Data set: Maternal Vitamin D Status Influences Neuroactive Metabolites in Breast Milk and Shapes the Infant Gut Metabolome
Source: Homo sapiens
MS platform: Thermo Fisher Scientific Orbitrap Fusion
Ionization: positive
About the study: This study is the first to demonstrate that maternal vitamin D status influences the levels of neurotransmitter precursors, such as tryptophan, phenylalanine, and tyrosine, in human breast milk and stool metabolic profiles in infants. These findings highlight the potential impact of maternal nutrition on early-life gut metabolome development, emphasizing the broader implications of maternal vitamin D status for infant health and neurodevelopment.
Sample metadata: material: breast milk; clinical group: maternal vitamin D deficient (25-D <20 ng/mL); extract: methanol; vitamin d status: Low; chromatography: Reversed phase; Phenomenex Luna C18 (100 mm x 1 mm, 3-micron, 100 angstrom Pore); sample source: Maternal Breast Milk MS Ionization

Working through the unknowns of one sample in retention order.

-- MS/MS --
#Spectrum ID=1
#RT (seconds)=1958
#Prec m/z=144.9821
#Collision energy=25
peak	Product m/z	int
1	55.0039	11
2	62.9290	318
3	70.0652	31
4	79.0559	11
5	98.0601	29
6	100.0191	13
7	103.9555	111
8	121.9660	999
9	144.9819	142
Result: Reads as inorganic or metal-containing ion.

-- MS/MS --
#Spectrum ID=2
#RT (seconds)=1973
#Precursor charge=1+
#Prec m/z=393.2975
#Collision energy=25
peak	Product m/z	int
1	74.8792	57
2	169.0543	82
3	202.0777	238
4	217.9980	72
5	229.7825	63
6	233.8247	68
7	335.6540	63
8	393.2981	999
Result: Ion formula C22H42NaO4+; adduct and structure open. This ion alone may not settle the call.

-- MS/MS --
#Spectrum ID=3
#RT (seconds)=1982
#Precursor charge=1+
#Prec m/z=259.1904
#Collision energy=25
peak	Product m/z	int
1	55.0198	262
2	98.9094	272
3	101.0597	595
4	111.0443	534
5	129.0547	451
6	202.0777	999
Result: Likely formula C14H26O4 ([M+H]+, ion C14H27O4+). Likely class: Fatty Acyls.
Ranked candidates for C14H26O4 [M+H]+: Diisobutyl adipate, CC(C)COC(=O)CCCCC(=O)OCC(C)C (0.30); dibutyladipate, CCCCOC(=O)CCCCC(=O)OCCCC (0.20); none of these (0.50)
Peak assignments: 101.0597 C5H9O2+; 111.0443 C6H7O2+; 129.0547 C6H9O3+

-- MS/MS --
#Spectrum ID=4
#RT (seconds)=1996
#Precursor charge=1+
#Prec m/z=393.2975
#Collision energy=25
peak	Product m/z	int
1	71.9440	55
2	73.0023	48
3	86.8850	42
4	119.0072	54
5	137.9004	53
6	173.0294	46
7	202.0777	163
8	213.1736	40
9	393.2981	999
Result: Best ion formula, uncertain: C22H42NaO4+. A better scan would help confirm this.

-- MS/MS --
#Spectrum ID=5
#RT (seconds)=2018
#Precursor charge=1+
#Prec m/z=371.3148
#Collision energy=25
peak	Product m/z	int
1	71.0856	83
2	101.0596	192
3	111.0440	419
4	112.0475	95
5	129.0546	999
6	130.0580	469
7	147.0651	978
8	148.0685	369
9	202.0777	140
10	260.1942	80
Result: [M+H]+ of C22H42O4; probably Di(2-ethylhexyl) adipate, CCCCC(CC)COC(=O)CCCCC(=O)OCC(CC)CCCC or a near isomer. Likely class: Fatty Acyls.
Ranked candidates for C22H42O4 [M+H]+: Di(2-ethylhexyl) adipate, CCCCC(CC)COC(=O)CCCCC(=O)OCC(CC)CCCC (0.43); none of these (0.57)
Peak assignments: 71.0856 C5H11+; 101.0596 C5H9O2+; 111.0440 C6H7O2+; 129.0546 C6H9O3+; 147.0651 C6H11O4+

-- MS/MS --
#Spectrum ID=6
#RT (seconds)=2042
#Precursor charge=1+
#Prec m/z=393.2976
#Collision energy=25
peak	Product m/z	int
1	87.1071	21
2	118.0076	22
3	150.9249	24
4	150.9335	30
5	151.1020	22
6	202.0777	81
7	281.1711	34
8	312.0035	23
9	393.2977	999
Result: Best ion formula, uncertain: C22H42NaO4+. A better scan would help confirm this.

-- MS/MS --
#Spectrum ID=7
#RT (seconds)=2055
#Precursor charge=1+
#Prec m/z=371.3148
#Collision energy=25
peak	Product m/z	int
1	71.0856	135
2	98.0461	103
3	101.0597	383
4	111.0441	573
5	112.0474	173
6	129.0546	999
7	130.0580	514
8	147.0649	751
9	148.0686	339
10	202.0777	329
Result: [M+H]+ of C22H42O4; probably Di(2-ethylhexyl) adipate, CCCCC(CC)COC(=O)CCCCC(=O)OCC(CC)CCCC or a near isomer. Likely class: Fatty Acyls.
Ranked candidates for C22H42O4 [M+H]+: Di(2-ethylhexyl) adipate, CCCCC(CC)COC(=O)CCCCC(=O)OCC(CC)CCCC (0.43); none of these (0.57)
Peak assignments: 71.0856 C5H11+; 101.0597 C5H9O2+; 111.0441 C6H7O2+; 129.0546 C6H9O3+; 147.0649 C6H11O4+

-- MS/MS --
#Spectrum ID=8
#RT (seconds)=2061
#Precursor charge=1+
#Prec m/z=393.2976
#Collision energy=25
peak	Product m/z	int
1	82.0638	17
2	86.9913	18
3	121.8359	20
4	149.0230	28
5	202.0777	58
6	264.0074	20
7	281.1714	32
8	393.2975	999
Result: Ion formula C22H42NaO4+; adduct and structure open. A better scan would help confirm this.

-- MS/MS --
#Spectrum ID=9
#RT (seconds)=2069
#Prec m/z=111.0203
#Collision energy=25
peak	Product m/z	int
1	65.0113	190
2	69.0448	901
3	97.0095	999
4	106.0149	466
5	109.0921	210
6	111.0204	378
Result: Best ion formula, uncertain: C2H8O3P+. A better scan would help confirm this. Much of the strong signal is not assigned to this ion.

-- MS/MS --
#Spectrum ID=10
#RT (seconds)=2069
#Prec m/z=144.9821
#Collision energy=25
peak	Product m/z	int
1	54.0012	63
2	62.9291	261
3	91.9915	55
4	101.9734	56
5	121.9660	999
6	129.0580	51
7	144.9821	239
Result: Reads as inorganic or metal-containing ion.

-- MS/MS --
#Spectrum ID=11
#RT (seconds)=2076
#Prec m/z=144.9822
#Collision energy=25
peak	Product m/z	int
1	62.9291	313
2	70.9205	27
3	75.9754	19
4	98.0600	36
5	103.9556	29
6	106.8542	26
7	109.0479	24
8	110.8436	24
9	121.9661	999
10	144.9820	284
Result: Reads as inorganic or metal-containing ion.

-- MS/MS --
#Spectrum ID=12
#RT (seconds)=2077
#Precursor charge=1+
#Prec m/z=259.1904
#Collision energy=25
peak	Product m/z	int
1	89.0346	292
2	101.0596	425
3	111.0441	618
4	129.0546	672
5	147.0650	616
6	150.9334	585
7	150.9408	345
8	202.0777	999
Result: Likely formula C14H26O4 ([M+H]+, ion C14H27O4+). Likely class: Fatty Acyls.
Peak assignments: 101.0596 C5H9O2+; 111.0441 C6H7O2+; 129.0546 C6H9O3+; 147.0650 C6H11O4+

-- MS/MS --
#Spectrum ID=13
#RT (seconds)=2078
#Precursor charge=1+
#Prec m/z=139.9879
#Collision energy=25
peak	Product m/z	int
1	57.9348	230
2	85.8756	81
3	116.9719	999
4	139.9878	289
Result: Reads as inorganic or metal-containing ion. A better scan would help confirm this.

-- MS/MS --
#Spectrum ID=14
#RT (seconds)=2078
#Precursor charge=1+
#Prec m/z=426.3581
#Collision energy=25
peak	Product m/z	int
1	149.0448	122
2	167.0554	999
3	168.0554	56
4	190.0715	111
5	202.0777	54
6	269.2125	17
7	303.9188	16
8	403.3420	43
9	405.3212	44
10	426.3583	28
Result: Reads as siloxane background ion.

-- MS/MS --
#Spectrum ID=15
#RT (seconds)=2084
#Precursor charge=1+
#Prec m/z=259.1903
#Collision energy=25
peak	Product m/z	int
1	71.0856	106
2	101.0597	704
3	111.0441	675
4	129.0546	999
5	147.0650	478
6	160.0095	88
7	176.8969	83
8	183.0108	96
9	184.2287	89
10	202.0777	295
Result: [M+H]+ of C14H26O4; probably Mono(2-ethylhexyl) adipate, CCCCC(CC)COC(=O)CCCCC(=O)O or a near isomer. Likely class: Fatty Acyls.
Ranked candidates for C14H26O4 [M+H]+: Mono(2-ethylhexyl) adipate, CCCCC(CC)COC(=O)CCCCC(=O)O (0.20); Diisobutyl adipate, CC(C)COC(=O)CCCCC(=O)OCC(C)C (0.04); none of these (0.76)
Peak assignments: 71.0856 C5H11+; 101.0597 C5H9O2+; 111.0441 C6H7O2+; 129.0546 C6H9O3+; 147.0650 C6H11O4+
